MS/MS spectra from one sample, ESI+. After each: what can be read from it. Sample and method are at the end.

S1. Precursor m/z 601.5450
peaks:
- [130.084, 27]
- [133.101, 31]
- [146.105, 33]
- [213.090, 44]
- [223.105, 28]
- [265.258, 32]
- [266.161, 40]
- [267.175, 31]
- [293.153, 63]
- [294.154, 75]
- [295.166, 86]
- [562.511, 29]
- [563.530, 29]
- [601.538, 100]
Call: Low-mass fragments fit 133.101 C10H13+. No formula scored well. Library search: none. It comes off at 364 s.

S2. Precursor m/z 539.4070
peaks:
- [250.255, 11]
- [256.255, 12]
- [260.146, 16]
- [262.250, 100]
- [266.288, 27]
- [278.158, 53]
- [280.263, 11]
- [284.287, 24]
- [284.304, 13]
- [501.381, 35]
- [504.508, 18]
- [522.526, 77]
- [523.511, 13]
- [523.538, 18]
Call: Ion formula probably C30H55N2O6+. It comes off at 366 s.

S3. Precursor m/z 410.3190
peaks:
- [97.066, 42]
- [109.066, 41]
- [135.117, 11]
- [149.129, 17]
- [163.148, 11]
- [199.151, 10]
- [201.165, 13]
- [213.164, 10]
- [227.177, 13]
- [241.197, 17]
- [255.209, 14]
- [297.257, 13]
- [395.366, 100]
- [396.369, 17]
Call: Low-mass fragments fit 135.117 C10H15+. No formula scored well. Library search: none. It comes off at 368 s.

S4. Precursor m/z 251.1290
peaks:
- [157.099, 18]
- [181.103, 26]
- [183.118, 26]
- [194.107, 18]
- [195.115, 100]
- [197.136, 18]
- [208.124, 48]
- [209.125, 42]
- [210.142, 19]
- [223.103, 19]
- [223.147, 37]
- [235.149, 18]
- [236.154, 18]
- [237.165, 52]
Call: Precursor loses HNCO to 208.124. No formula scored well. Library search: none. It comes off at 368 s.

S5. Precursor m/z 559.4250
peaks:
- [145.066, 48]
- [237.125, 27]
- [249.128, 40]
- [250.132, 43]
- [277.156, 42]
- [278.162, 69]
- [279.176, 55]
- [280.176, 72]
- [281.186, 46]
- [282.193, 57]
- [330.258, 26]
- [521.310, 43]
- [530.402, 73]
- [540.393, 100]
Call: No formula scored well. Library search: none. It comes off at 364 s.

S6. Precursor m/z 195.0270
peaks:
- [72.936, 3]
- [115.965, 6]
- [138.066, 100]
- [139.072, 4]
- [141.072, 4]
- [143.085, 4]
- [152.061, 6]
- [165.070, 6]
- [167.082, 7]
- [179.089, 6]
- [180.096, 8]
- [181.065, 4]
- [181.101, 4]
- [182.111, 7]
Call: No formula scored well. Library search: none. It comes off at 371 s.

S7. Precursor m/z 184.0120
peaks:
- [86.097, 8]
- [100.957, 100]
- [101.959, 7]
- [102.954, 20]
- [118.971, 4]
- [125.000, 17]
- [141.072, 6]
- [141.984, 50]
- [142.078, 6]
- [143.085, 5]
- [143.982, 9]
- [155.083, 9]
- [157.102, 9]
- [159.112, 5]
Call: Likely inorganic or metal-containing ion. (p = 0.80). It comes off at 361 s.

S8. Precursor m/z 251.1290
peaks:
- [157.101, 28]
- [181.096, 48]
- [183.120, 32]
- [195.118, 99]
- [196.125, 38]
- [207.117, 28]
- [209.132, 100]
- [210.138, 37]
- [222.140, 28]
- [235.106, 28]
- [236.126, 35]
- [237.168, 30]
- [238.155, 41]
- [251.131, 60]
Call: Low-mass fragments fit 157.101 C12H13+. No formula scored well. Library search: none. It comes off at 369 s.

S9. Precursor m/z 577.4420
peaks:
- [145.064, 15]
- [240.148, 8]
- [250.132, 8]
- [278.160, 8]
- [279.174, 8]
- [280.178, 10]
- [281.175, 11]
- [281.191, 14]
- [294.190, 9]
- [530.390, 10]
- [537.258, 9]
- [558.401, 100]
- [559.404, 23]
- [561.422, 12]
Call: No formula scored well. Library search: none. It comes off at 371 s.

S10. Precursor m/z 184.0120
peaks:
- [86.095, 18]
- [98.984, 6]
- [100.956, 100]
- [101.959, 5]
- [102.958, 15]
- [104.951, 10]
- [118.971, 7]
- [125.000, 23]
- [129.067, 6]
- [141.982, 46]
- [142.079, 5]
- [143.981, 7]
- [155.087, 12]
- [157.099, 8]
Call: Likely inorganic or metal-containing ion. (p = 0.80). It comes off at 363 s.

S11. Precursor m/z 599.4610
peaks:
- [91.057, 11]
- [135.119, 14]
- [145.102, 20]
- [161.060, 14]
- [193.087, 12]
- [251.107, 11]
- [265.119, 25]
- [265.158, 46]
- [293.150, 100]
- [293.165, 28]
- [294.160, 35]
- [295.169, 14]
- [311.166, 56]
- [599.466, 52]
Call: Low-mass fragments fit 145.102 C11H13+. No formula scored well. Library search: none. It comes off at 365 s.

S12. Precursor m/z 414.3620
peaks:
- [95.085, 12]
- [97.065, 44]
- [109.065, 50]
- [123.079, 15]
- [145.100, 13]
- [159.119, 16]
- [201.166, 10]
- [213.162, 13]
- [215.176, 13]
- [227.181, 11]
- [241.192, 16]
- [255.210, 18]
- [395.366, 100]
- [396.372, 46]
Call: Low-mass fragments fit 109.065 C7H9O+, 97.065 C6H9O+, 95.085 C7H11+. No formula scored well. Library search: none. It comes off at 368 s.

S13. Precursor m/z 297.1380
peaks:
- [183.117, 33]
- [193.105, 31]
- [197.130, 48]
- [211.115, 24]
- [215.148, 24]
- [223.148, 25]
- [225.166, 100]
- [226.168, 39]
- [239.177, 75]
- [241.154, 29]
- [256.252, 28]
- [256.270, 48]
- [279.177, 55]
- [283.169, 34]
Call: No formula scored well. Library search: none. It comes off at 371 s.

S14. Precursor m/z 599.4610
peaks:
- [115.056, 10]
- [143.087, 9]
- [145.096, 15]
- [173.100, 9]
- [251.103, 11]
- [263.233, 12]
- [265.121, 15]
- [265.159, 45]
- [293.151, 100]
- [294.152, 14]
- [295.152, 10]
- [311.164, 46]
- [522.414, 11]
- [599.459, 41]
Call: No formula scored well. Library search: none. It comes off at 366 s.

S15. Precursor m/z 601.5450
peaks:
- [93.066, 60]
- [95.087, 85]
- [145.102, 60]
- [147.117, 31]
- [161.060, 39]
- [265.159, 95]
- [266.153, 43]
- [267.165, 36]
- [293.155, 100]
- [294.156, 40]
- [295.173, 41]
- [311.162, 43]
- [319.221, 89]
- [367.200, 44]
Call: Low-mass fragments fit 147.117 C11H15+, 145.102 C11H13+. No formula scored well. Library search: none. It comes off at 365 s.

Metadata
Instrument: Xevo TQ MS
Study design: Pure cultures of the hyperparasitic fungus Lecanicillium psalliotae were grown on different solid substrates (oats, brown rice, white rice, coffee) to compare their metabolite profiles. Runs include blanks and a pooled QC.
Run type: blank
Study: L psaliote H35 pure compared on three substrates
Tags: Hyperparasite fungi
